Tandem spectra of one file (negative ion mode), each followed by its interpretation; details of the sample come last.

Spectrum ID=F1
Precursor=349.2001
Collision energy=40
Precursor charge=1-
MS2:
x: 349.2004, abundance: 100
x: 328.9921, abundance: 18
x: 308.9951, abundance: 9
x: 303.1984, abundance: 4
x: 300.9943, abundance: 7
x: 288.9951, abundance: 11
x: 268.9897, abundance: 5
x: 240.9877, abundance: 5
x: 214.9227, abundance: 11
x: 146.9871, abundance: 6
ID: Ion formula probably C20H29O5-. The spectrum may be mixed. Observed at 6.8 min.

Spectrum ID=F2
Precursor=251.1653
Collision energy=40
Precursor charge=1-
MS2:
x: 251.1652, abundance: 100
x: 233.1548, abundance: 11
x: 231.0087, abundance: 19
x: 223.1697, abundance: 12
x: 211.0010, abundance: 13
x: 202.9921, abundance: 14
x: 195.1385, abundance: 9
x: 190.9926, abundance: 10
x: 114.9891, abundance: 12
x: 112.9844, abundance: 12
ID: Precursor loses CO to 223.1697. No formula scored well. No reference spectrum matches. Observed at 6.8 min.

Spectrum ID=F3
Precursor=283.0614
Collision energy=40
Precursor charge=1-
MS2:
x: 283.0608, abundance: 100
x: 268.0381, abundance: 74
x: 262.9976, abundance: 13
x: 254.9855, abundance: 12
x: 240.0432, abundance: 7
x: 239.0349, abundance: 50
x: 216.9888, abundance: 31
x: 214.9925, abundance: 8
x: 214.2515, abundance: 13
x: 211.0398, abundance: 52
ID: Ion C16H11O5-, likely [M-H]- of C16H12O5; structure open. The spectrum may be mixed. Observed at 6.8 min.

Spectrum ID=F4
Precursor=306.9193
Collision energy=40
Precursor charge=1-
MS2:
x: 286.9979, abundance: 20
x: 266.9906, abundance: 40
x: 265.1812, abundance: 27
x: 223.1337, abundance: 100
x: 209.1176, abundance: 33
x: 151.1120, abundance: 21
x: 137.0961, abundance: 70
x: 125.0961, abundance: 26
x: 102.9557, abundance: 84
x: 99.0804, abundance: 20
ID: Likely inorganic or metal-containing ion. A better scan would help confirm this. Estimated probability 0.78. The spectrum may be mixed. Observed at 6.8 min.

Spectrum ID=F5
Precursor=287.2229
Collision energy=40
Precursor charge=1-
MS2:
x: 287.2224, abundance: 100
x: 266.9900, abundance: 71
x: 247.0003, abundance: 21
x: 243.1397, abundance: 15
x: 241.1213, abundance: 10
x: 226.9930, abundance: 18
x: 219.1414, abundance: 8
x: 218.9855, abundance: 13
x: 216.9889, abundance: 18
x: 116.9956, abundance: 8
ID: Ion formula probably C16H31O4-. The spectrum may be mixed. Observed at 6.8 min.

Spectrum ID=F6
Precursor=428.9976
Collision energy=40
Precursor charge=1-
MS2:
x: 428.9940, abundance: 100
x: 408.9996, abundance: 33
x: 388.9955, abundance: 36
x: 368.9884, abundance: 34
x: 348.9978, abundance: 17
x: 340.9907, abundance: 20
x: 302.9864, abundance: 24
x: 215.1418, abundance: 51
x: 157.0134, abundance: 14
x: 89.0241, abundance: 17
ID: No formula scored well. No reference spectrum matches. The spectrum may be mixed. Observed at 6.8 min.

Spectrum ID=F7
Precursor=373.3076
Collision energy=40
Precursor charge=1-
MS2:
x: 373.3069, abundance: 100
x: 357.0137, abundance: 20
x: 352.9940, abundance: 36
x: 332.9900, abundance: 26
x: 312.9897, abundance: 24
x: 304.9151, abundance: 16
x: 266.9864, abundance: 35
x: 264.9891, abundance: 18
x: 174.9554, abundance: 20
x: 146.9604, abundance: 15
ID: No formula scored well. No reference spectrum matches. The spectrum may be mixed. Observed at 6.8 min.

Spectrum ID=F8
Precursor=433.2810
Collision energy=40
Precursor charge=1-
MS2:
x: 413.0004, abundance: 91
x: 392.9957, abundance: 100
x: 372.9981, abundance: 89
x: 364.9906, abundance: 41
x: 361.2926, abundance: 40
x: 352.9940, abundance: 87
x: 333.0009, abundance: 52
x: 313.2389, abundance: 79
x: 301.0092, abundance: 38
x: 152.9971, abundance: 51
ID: Ion formula C22H41O8-; adduct and structure open. This ion alone may not settle the call. Some main peaks are unassigned, so the spectrum may be mixed. The spectrum may be mixed. Observed at 6.8 min.

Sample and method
Source: Triticum aestivum
Acquired on: Thermo Q Exactive HF-X Orbitrap
Method: negative polarity, C18
Extract: 80% methanol
Strain: Zhoumai 22
Material: grain
Run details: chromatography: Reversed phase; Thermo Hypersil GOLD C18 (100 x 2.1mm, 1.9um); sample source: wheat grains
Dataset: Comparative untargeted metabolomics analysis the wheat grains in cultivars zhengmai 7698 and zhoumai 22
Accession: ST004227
